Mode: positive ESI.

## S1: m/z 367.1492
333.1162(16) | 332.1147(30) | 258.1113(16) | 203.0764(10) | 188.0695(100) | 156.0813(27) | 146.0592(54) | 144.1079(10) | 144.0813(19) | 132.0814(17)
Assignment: Likely formula C17H22N2O7 ([M+H]+, ion C17H23N2O7+). (p = 0.80). Retention 95 s.
Candidates for C17H22N2O7 [M+H]+, with the chance of each: 1-beta-D-Glucopyranosyl-L-tryptophan, NC(Cc1cn(C2OC(CO)C(O)C(O)C2O)c2ccccc12)C(=O)O, p=0.15; other, p=0.85
Peak formulas, by exact mass: m/z 146.0592 C9H8NO+; m/z 188.0695 C11H10NO2+; m/z 258.1113 C15H16NO3+

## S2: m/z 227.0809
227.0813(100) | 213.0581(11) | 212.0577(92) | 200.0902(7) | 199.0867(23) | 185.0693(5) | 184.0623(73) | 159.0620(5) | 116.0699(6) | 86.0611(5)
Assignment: Likely formula C13H10N2O2 ([M+H]+, ion C13H11N2O2+). This scan alone may not settle the call. (p = 0.73). Retention 140 s.
Candidates for C13H10N2O2 [M+H]+, with the chance of each: 6-Methoxyphenazin-1-ol, COc1cccc2nc3c(O)cccc3nc12, p=0.07; C[n+]1c2cc(O)ccc2nc2c([O-])cccc21 (in silico), p=0.04; other, p=0.89
Peak formulas, by exact mass: m/z 184.0623 C11H8N2O+•; m/z 185.0693 C11H9N2O+ (C2H2O lost); m/z 199.0867 C12H11N2O+ (CO lost); m/z 212.0577 C12H8N2O2+•; m/z 227.0813 C13H11N2O2+ (precursor)

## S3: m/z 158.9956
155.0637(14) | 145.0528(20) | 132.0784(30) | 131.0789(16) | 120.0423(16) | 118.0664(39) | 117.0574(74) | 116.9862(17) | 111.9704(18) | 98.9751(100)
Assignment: Probably not a sample metabolite as such: iron adduct ion, FeC2H7N4O+. This scan alone may not settle the call. (p = 0.70). Retention 146 s.

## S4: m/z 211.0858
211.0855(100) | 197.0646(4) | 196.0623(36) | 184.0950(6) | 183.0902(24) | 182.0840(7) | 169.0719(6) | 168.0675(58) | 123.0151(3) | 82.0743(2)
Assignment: Likely formula C13H10N2O ([M+H]+, ion C13H11N2O+). This scan alone may not settle the call. (p = 0.86). Retention 40 s.
Candidates, with the chance of each: Pyocyanin, C[n+]1c2ccccc2nc2c([O-])cccc21 as [M+H]+, p=0.25; C[n+]1c2ccccc2nc2cc(O)ccc21 as [M]+, p=0.05; 2-Methoxyphenazine, COc1ccc2nc3ccccc3nc2c1 as [M+H]+, p=0.04; other, p=0.66
Peak formulas, by exact mass: m/z 168.0675 C11H8N2+•; m/z 182.0840 C12H10N2+•; m/z 183.0902 C12H11N2+ (CO lost); m/z 196.0623 C12H8N2O+•; m/z 211.0855 C13H11N2O+ (precursor)

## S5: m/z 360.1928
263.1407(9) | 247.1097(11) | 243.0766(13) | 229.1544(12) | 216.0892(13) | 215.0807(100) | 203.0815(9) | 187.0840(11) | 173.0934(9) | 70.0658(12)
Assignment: Tentative composition C16H30N3O4S+. This scan alone may not settle the call. Some main peaks are unassigned, so the spectrum may be mixed. Retention 153 s.

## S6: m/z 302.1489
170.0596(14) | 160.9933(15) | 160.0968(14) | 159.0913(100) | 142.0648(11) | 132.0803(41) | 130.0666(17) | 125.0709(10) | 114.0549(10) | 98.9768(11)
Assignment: [M+H]+ of C16H19N3O3; probably trp-pro, NC(Cc1c[nH]c2ccccc12)C(=O)N1CCCC1C(=O)O or a near isomer. Likely class: Carboxylic acids and derivatives. (p = 0.78). Retention 158 s.
Candidates for C16H19N3O3 [M+H]+, with the chance of each: trp-pro, NC(Cc1c[nH]c2ccccc12)C(=O)N1CCCC1C(=O)O, p=0.78; other, p=0.22
Peak formulas, by exact mass: m/z 114.0549 C5H8NO2+; m/z 125.0709 C6H9N2O+; m/z 132.0803 C9H10N+; m/z 142.0648 C10H8N+; m/z 159.0913 C10H11N2+; m/z 170.0596 C11H8NO+

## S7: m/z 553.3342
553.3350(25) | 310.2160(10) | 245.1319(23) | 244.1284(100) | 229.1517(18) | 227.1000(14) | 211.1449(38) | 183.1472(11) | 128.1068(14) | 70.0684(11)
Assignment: Likely formula C26H44N6O7 ([M+H]+, ion C26H45N6O7+). This scan alone may not settle the call. (p = 0.79). Retention 153 s.
Candidates for C26H44N6O7 [M+H]+, with the chance of each: CC(C)CC(N)C(=O)N1CCCC1C(=O)NC(C(=O)N1CCCC1C(=O)NC(CCC(N)=O)C(=O)O)C(C)C, p=0.25; other, p=0.75
Peak formulas, by exact mass: m/z 128.1068 C7H14NO+; m/z 244.1284 C10H18N3O4+; m/z 310.2160 C21H28NO+; m/z 553.3350 C26H45N6O7+ (precursor)

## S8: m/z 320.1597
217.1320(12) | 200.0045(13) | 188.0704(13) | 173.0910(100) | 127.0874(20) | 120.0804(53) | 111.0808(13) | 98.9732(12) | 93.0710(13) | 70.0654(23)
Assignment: Tentative composition C16H22N3O4+. Likely class: Carboxylic acids and derivatives. (p = 0.59). Retention 147 s.
Candidates for C16H21N3O4 [M+H]+, with the chance of each: Phe-Pro-Gly, NC(Cc1ccccc1)C(=O)N1CCCC1C(=O)NCC(=O)O, p=0.44; other, p=0.56
Peak formulas, by exact mass: m/z 70.0654 C4H8N+; m/z 111.0808 C7H11O+; m/z 120.0804 C8H10N+; m/z 173.0910 C7H13N2O3+; m/z 188.0704 C11H10NO2+; m/z 217.1320 C13H17N2O+

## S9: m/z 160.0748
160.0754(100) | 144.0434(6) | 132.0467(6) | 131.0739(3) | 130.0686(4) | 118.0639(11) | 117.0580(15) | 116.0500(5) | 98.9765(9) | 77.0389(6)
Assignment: The ion is C10H10NO+. This scan alone may not settle the call. Retention 144 s.

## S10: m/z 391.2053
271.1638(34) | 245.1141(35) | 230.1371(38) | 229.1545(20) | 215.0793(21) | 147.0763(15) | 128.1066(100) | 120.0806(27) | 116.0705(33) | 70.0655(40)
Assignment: Likely formula C17H30N2O8 ([M+H]+, ion C17H31N2O8+). Likely class: Carboxylic acids and derivatives. This scan alone may not settle the call. (p = 0.90). Retention 145 s.
Peak formulas, by exact mass: m/z 70.0655 C4H8N+; m/z 116.0705 C5H10NO2+; m/z 120.0806 C8H10N+; m/z 128.1066 C7H14NO+; m/z 147.0763 C5H11N2O3+; m/z 229.1545 C11H21N2O3+; m/z 230.1371 C11H20NO4+; m/z 271.1638 C13H23N2O4+

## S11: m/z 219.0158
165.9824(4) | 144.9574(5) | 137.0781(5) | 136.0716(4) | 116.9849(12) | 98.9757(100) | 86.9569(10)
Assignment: Reads as inorganic or metal-containing ion. (p = 0.65). Retention 85 s.

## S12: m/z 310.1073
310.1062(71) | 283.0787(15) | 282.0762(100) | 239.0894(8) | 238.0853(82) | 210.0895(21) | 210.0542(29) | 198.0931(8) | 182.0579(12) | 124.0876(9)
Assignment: Likely formula C18H15NO4 ([M+H]+, ion C18H16NO4+). This scan alone may not settle the call. (p = 0.75). Retention 162 s.
Peak formulas, by exact mass: m/z 210.0542 C13H8NO2+; m/z 238.0853 C15H12NO2+ (C3H4O2 lost); m/z 282.0762 C16H12NO4+ (C2H4 lost); m/z 310.1062 C18H16NO4+ (precursor)

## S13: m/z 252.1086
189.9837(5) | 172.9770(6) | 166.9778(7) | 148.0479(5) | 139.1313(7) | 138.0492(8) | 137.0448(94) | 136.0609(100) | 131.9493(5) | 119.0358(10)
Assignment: Likely formula C10H13N5O3 ([M+H]+, ion C10H14N5O3+). This scan alone may not settle the call. (p = 0.84). Retention 59 s.
Candidates for C10H13N5O3 [M+H]+, with the chance of each: cordycepin, Nc1ncnc2c1ncn2C1OC(CO)CC1O, p=0.10; 5'-deoxyadenosine, CC1OC(n2cnc3c(N)ncnc32)C(O)C1O, p=0.03; Oxetanocin A, Nc1ncnc2c1ncn2C1OC(CO)C1CO, p=0.03; other, p=0.84
Peak formulas, by exact mass: m/z 119.0358 C7H5NO+•; m/z 136.0609 C5H6N5+; m/z 137.0448 C5H5N4O+

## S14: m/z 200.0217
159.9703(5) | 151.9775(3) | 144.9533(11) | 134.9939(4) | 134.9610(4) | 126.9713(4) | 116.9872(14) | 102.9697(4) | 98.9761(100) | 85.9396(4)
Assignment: Reads as inorganic or metal-containing ion. (p = 0.80). Retention 73 s.

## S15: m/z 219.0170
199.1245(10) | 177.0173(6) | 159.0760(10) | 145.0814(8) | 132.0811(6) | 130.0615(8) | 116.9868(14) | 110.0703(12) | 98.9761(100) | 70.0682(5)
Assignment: Reads as inorganic or metal-containing ion. This scan alone may not settle the call. (p = 0.78). Retention 131 s.

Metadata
Sample origin: Pseudomonas aeruginosa
Acquired on: impact
Sample: time: 72 h; setting: static 24-well plate, 37 C; strain: PAO1; porcine gastric mucin % w/v: 0.5; medium: SCFM2 artificial sputum medium
Project: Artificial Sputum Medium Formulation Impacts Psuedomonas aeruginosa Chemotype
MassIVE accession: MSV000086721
